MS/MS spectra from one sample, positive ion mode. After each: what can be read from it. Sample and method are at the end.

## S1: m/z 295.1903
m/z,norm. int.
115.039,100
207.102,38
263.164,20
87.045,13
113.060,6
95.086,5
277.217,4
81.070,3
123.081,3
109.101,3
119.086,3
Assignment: C17H27O4+; most likely C17H26O4 as [M+H]+. No structure assigned. RT 10.7 min.
Peak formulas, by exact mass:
87.045 C4H7O2+
95.086 C7H11+
113.060 C6H9O2+
115.039 C5H7O3+
207.102 C12H15O3+
263.164 C16H23O3+

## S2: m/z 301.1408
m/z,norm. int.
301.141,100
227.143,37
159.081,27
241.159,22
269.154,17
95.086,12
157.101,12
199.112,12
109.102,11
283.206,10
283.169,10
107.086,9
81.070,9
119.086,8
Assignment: C16H22NaO4+; most likely C16H22O4 as [M+Na]+. No structure assigned. RT 10.5 min.
Peak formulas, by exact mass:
81.070 C6H9+
95.086 C7H11+
107.086 C8H11+
109.102 C8H13+
119.086 C9H11+
157.101 C12H13+
159.081 C11H11O+
199.112 C14H15O+
227.143 C16H19O+
301.141 precursor

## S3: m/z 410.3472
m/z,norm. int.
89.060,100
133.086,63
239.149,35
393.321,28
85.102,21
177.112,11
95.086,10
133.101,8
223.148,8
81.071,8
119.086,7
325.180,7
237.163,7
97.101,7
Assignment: [M+NH4]+ of C21H44O6; a weak lead is 2-[2-[2-[2-(2-undecoxyethoxy)ethoxy]ethoxy]ethoxy]ethanol, CCCCCCCCCCCOCCOCCOCCOCCOCCO or something close to it. Class: Organooxygen compounds. RT 10.7 min.
Peak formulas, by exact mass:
81.071 C6H9+
85.102 C6H13+
95.086 C7H11+
97.101 C7H13+
119.086 C9H11+
133.101 C10H13+
239.149 C10H23O6+
393.321 C21H45O6+
Ranked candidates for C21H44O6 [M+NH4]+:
2-[2-[2-[2-(2-undecoxyethoxy)ethoxy]ethoxy]ethoxy]ethanol, CCCCCCCCCCCOCCOCCOCCOCCOCCO, p=61%
CC(C)CCCCCCCCOCCOCCOCCOCCOCCO, p=5%
other, p=34%

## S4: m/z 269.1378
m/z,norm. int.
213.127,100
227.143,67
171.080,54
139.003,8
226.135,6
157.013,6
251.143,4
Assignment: Best ion formula, uncertain: C14H21O5+. Another ion of the same compound would help confirm this. Much of the strong signal is not assigned to this ion. RT 10.8 min.

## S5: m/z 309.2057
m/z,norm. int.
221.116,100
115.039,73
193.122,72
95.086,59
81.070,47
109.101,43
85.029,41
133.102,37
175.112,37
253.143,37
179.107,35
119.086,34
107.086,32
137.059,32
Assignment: Ion formula C18H29O4+; adduct and structure open. RT 10.6 min.
Peak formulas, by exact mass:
81.070 C6H9+
85.029 C4H5O2+
95.086 C7H11+
107.086 C8H11+
109.101 C8H13+
115.039 C5H7O3+
119.086 C9H11+
133.102 C10H13+
137.059 C8H9O2+
175.112 C12H15O+
179.107 C11H15O2+
193.122 C12H17O2+

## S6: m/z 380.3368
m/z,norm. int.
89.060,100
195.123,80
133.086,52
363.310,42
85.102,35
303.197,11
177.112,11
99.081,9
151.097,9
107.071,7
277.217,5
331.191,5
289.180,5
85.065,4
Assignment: Likely 3,6,9,12-Tetraoxatetracosan-1-ol, CCCCCCCCCCCCOCCOCCOCCOCCO or a close isomer (C20H42O5, [M+NH4]+). Class: Organooxygen compounds. RT 10.6 min.
Peak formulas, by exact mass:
85.065 C5H9O+
85.102 C6H13+
99.081 C6H11O+
107.071 C4H11O3+
151.097 C6H15O4+
195.123 C8H19O5+
363.310 C20H43O5+
Ranked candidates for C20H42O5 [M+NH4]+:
3,6,9,12-Tetraoxatetracosan-1-ol, CCCCCCCCCCCCOCCOCCOCCOCCO, p=81%
2-[2-[2-[2-(3-methylundecoxy)ethoxy]ethoxy]ethoxy]ethanol, CCCCCCCCC(C)CCOCCOCCOCCOCCO, p=6%
other, p=13%

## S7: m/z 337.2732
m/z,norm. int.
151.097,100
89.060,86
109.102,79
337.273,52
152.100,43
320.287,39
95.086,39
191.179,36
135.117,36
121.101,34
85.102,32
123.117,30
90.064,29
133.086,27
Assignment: Ion formula C21H37O3+; adduct and structure open. RT 10.6 min.
Peak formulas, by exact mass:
85.102 C6H13+
95.086 C7H11+
109.102 C8H13+
121.101 C9H13+
123.117 C9H15+
135.117 C10H15+
191.179 C14H23+
337.273 precursor

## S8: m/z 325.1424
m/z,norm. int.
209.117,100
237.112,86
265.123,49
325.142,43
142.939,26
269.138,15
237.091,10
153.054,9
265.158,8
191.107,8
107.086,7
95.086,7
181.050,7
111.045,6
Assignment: Best ion formula, uncertain: C20H21O4+. This scan alone may not settle the call. RT 10.4 min.
Peak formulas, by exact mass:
95.086 C7H11+
107.086 C8H11+
111.045 C6H7O2+
153.054 C8H9O3+
181.050 C9H9O4+
191.107 C12H15O2+
209.117 C12H17O3+
237.091 C16H13O2+
265.123 C18H17O2+
325.142 precursor

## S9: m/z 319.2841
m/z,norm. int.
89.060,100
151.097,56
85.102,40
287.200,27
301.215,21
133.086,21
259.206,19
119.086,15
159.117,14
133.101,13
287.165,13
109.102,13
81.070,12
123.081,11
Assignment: [M+H]+ of C18H38O4; a weak lead is Triethylene Glycol Monododecyl Ether, CCCCCCCCCCCCOCCOCCOCCO or something close to it. This scan alone may not settle the call. RT 10.7 min.
Peak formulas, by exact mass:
81.070 C6H9+
85.102 C6H13+
109.102 C8H13+
119.086 C9H11+
123.081 C8H11O+
133.101 C10H13+
151.097 C6H15O4+

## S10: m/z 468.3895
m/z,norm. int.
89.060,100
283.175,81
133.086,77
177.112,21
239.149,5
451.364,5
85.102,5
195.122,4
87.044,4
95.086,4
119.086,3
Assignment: C24H54NO7+; most likely C24H50O7 as [M+NH4]+. No structure assigned. Class: Organooxygen compounds. RT 10.6 min.
Peak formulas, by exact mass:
85.102 C6H13+
239.149 C10H23O6+
283.175 C12H27O7+
451.364 C24H51O7+
Ranked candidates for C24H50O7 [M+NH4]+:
Hexaethylene glycol monododecyl ether, CCCCCCCCCCCCOCCOCCOCCOCCOCCOCCO, p=38%
CCCCCCCCCCC(C)OCCOCCOCCOCCOCCOCCO (in silico), p=5%
other, p=57%

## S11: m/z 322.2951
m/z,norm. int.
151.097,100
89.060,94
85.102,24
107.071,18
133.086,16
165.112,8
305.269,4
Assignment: [M+NH4]+ of C17H36O4; a weak lead is 2-[2-(2-undecoxyethoxy)ethoxy]ethanol, CCCCCCCCCCCOCCOCCOCCO or something close to it. Class: Organooxygen compounds. RT 10.6 min.
Peak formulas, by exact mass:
85.102 C6H13+
107.071 C4H11O3+
151.097 C6H15O4+
165.112 C7H17O4+
Ranked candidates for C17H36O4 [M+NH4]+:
2-[2-(2-undecoxyethoxy)ethoxy]ethanol, CCCCCCCCCCCOCCOCCOCCO, p=69%
2-[2-[2-(9-methyldecoxy)ethoxy]ethoxy]ethanol, CC(C)CCCCCCCCOCCOCCOCCO, p=7%
other, p=24%

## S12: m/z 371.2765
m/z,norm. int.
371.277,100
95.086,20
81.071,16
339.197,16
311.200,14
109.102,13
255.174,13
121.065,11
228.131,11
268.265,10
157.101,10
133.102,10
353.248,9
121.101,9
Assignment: Ion formula C19H40NaO5+; adduct and structure open. Another ion of the same compound would help confirm this. RT 10.7 min.

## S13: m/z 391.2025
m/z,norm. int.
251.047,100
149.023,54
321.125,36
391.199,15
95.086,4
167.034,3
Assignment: C22H32O4P+; most likely C22H31O4P as [M+H]+. No structure assigned. Class: Organic phosphoric acids and derivatives. RT 10.6 min.
Peak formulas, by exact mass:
251.047 C12H12O4P+
321.125 C17H22O4P+
Ranked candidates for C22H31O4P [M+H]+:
bis[4-(2-methylbutan-2-yl)phenyl] hydrogen phosphate, CCC(C)(C)c1ccc(OP(=O)(O)Oc2ccc(C(C)(C)CC)cc2)cc1, p=11%
other, p=89%

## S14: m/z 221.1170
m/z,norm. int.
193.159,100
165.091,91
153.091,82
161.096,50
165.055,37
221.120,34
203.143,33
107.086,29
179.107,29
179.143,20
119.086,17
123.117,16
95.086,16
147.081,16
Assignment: Ion formula C13H17O3+; adduct and structure open. RT 10.5 min.
Peak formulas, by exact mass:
95.086 C7H11+
107.086 C8H11+
119.086 C9H11+
123.117 C9H15+
147.081 C10H11O+
153.091 C9H13O2+
161.096 C11H13O+
165.055 C9H9O3+
165.091 C10H13O2+
179.107 C11H15O2+
221.120 precursor

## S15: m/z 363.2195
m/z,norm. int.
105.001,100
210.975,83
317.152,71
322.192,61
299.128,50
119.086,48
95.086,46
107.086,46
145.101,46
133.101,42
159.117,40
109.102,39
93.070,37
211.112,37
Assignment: Ion formula C18H35O5S+; adduct and structure open. Class: Carboxylic acids and derivatives. This scan alone may not settle the call. RT 10.5 min.
Peak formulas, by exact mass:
93.070 C7H9+
95.086 C7H11+
105.001 C3H5O2S+
107.086 C8H11+
109.102 C8H13+
119.086 C9H11+
133.101 C10H13+
145.101 C11H13+
159.117 C12H15+

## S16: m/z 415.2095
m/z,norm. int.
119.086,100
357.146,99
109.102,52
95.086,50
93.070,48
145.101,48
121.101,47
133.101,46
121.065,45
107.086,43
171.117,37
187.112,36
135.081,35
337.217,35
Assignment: Best ion formula, uncertain: C22H32NaO6+. RT 10.6 min.
Peak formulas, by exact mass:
93.070 C7H9+
95.086 C7H11+
107.086 C8H11+
109.102 C8H13+
119.086 C9H11+
121.065 C8H9O+
121.101 C9H13+
133.101 C10H13+
135.081 C9H11O+
145.101 C11H13+
171.117 C13H15+
187.112 C13H15O+

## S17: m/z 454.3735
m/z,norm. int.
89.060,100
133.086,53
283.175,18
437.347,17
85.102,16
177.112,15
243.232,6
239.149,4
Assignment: [M+NH4]+ of C23H48O7; a weak lead is CCCCCCCCCCCOCCOCCOCCOCCOCCOCCO or something close to it. Class: Organooxygen compounds. RT 10.6 min.
Peak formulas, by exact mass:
85.102 C6H13+
89.060 C4H9O2+
133.086 C6H13O3+
177.112 C8H17O4+
243.232 C15H31O2+
283.175 C12H27O7+
437.347 C23H49O7+
Ranked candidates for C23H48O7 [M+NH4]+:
CCCCCCCCCCCOCCOCCOCCOCCOCCOCCO, p=65%
other, p=35%

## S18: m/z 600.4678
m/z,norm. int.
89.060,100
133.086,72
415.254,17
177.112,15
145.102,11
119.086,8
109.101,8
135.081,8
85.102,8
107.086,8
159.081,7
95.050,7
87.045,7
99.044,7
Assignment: Likely Polidocanol, CCCCCCCCCCCCOCCOCCOCCOCCOCCOCCOCCOCCOCCO or a close isomer (C30H62O10, [M+NH4]+). Class: Organooxygen compounds. RT 10.6 min.
Peak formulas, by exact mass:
85.102 C6H13+
87.045 C4H7O2+
89.060 C4H9O2+
95.050 C6H7O+
99.044 C5H7O2+
107.086 C8H11+
109.101 C8H13+
119.086 C9H11+
133.086 C6H13O3+
135.081 C9H11O+
145.102 C11H13+
159.081 C11H11O+
177.112 C8H17O4+
415.254 C18H39O10+
Ranked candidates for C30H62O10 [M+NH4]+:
Polidocanol, CCCCCCCCCCCCOCCOCCOCCOCCOCCOCCOCCOCCOCCO, p=81%
other, p=19%

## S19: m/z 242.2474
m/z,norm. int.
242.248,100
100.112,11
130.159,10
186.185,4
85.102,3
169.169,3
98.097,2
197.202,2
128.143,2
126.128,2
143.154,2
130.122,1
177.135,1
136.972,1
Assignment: C15H32NO+; most likely C15H31NO as [M+H]+. No structure assigned. RT 10.8 min.
Peak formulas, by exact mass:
85.102 C6H13+
98.097 C6H12N+
100.112 C6H14N+
126.128 C8H16N+
128.143 C8H18N+
130.122 C7H16NO+
130.159 C8H20N+
186.185 C11H24NO+
242.248 precursor

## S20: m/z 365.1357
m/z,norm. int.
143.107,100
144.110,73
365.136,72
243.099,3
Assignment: C20H22NaO5+; most likely C20H22O5 as [M+Na]+. No structure assigned. This scan alone may not settle the call. RT 10.4 min.
Peak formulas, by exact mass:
143.107 C8H15O2+
365.136 precursor

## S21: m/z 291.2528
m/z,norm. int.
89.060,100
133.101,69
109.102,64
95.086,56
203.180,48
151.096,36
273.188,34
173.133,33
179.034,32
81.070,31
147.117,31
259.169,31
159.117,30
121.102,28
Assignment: [M+H]+ of C16H34O4; a weak lead is 2-[2-(2-decoxyethoxy)ethoxy]ethanol, CCCCCCCCCCOCCOCCOCCO or something close to it. Class: Organooxygen compounds. RT 10.4 min.
Peak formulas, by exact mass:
81.070 C6H9+
95.086 C7H11+
109.102 C8H13+
121.102 C9H13+
133.101 C10H13+
147.117 C11H15+
151.096 C6H15O4+
203.180 C15H23+
Ranked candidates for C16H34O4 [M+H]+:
2-[2-(2-decoxyethoxy)ethoxy]ethanol, CCCCCCCCCCOCCOCCOCCO, p=23%
other, p=77%

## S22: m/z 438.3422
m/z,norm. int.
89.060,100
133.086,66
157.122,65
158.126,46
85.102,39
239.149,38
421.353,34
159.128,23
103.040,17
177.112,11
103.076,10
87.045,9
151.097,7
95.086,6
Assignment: C22H48NO7+; most likely C22H44O7 as [M+NH4]+. No structure assigned. RT 10.8 min.
Peak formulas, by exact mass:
85.102 C6H13+
87.045 C4H7O2+
89.060 C4H9O2+
95.086 C7H11+
103.040 C4H7O3+
103.076 C5H11O2+
133.086 C6H13O3+
151.097 C6H15O4+
157.122 C9H17O2+
177.112 C8H17O4+
239.149 C10H23O6+
Ranked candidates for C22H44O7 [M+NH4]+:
3,6,9,12,15-Pentaoxaheptacosanoicacid, CCCCCCCCCCCCOCCOCCOCCOCCOCC(=O)O, p=30%
CCCCCCCCCCCCOC(=O)COCCOCCOCCOCCO (in silico), p=3%
other, p=67%

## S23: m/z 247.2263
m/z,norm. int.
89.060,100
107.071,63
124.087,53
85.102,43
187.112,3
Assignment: [M+H]+ of C14H30O3; a weak lead is 2-(2-decoxyethoxy)ethanol, CCCCCCCCCCOCCOCCO or something close to it. Class: Organooxygen compounds. RT 10.4 min.
Peak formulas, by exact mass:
85.102 C6H13+
107.071 C4H11O3+
Ranked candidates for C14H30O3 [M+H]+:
2-(2-decoxyethoxy)ethanol, CCCCCCCCCCOCCOCCO, p=61%
2-[2-(8-methylnonoxy)ethoxy]ethanol, CC(C)CCCCCCCOCCOCCO, p=5%
other, p=34%

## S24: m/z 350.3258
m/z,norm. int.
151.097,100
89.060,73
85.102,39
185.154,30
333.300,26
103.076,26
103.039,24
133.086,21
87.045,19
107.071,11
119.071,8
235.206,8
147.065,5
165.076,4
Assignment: [M+NH4]+ of C19H40O4; a weak lead is 2-[2-(2-tridecoxyethoxy)ethoxy]ethanol, CCCCCCCCCCCCCOCCOCCOCCO or something close to it. Class: Organooxygen compounds. RT 10.8 min.
Peak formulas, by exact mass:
85.102 C6H13+
87.045 C4H7O2+
103.039 C4H7O3+
103.076 C5H11O2+
107.071 C4H11O3+
119.071 C5H11O3+
151.097 C6H15O4+
185.154 C11H21O2+
333.300 C19H41O4+
Ranked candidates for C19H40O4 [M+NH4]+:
2-[2-(2-tridecoxyethoxy)ethoxy]ethanol, CCCCCCCCCCCCCOCCOCCOCCO, p=55%
other, p=45%

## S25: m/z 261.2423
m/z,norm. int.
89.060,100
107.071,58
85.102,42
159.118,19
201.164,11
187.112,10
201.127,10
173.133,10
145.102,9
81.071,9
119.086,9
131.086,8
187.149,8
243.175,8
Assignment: [M+H]+ of C15H32O3; a weak lead is 2-(2-undecoxyethoxy)ethanol, CCCCCCCCCCCOCCOCCO or something close to it. RT 10.7 min.
Peak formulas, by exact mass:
81.071 C6H9+
85.102 C6H13+
107.071 C4H11O3+
Ranked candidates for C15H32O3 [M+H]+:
2-(2-undecoxyethoxy)ethanol, CCCCCCCCCCCOCCOCCO, p=24%
other, p=76%

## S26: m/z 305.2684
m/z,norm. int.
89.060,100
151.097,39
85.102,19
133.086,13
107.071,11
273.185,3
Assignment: Likely 2-[2-(2-undecoxyethoxy)ethoxy]ethanol, CCCCCCCCCCCOCCOCCOCCO or a close isomer (C17H36O4, [M+H]+). Class: Organooxygen compounds. RT 10.6 min.
Peak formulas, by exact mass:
85.102 C6H13+
107.071 C4H11O3+
151.097 C6H15O4+
Ranked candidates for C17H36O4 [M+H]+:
2-[2-(2-undecoxyethoxy)ethoxy]ethanol, CCCCCCCCCCCOCCOCCOCCO, p=70%
2-[2-[2-(8-methyldecoxy)ethoxy]ethoxy]ethanol, CCC(C)CCCCCCCOCCOCCOCCO, p=3%
other, p=27%

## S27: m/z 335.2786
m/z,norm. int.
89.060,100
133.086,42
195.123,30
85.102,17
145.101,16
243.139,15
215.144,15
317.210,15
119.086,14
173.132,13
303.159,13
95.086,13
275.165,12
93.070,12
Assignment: C18H39O5+; most likely C18H38O5 as [M+H]+. No structure assigned. Class: Organooxygen compounds. This scan alone may not settle the call. RT 10.4 min.
Peak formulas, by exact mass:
85.102 C6H13+
93.070 C7H9+
95.086 C7H11+
119.086 C9H11+
145.101 C11H13+
173.132 C13H17+
195.123 C8H19O5+
Ranked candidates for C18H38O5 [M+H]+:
2-[2-[2-(2-decoxyethoxy)ethoxy]ethoxy]ethanol, CCCCCCCCCCOCCOCCOCCOCCO, p=16%
other, p=84%

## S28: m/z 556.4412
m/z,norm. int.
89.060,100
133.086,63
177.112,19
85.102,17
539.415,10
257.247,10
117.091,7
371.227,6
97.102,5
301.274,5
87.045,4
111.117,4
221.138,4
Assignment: [M+NH4]+ of C28H58O9; a weak lead is Octaethylene glycol monododecyl ether, CCCCCCCCCCCCOCCOCCOCCOCCOCCOCCOCCOCCO or something close to it. Class: Organooxygen compounds. RT 10.8 min.
Peak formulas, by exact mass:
85.102 C6H13+
87.045 C4H7O2+
89.060 C4H9O2+
97.102 C7H13+
117.091 C6H13O2+
133.086 C6H13O3+
177.112 C8H17O4+
257.247 C16H33O2+
301.274 C18H37O3+
371.227 C16H35O9+
539.415 C28H59O9+
Ranked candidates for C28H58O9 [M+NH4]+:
Octaethylene glycol monododecyl ether, CCCCCCCCCCCCOCCOCCOCCOCCOCCOCCOCCOCCO, p=35%
other, p=65%

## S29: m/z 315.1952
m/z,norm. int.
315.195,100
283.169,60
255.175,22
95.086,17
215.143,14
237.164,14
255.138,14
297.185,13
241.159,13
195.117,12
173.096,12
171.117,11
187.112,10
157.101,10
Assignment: Ion formula C20H27O3+; adduct and structure open. RT 10.6 min.
Peak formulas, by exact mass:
95.086 C7H11+
157.101 C12H13+
171.117 C13H15+
173.096 C12H13O+
187.112 C13H15O+
195.117 C15H15+
215.143 C15H19O+
237.164 C18H21+
241.159 C17H21O+
255.138 C17H19O2+
255.175 C18H23O+
297.185 C20H25O2+
315.195 precursor
Ranked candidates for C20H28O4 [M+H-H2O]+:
COC12CCC3(C)C(CCC4C5(C)CCCC43OC5=O)(C1)C(=O)C2, p=6%
Gibberellin A12, C=C1CC23CC1CCC2C1(C)CCCC(C)(C(=O)O)C1C3C(=O)O, p=4%
other, p=90%

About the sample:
Source given for the study: environmental samples
MS platform: Q Exactive
Study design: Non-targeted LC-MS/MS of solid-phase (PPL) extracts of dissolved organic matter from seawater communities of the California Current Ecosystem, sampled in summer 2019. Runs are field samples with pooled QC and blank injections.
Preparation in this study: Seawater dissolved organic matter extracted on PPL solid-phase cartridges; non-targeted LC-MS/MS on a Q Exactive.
Extract: PPL solid-phase extraction
Material: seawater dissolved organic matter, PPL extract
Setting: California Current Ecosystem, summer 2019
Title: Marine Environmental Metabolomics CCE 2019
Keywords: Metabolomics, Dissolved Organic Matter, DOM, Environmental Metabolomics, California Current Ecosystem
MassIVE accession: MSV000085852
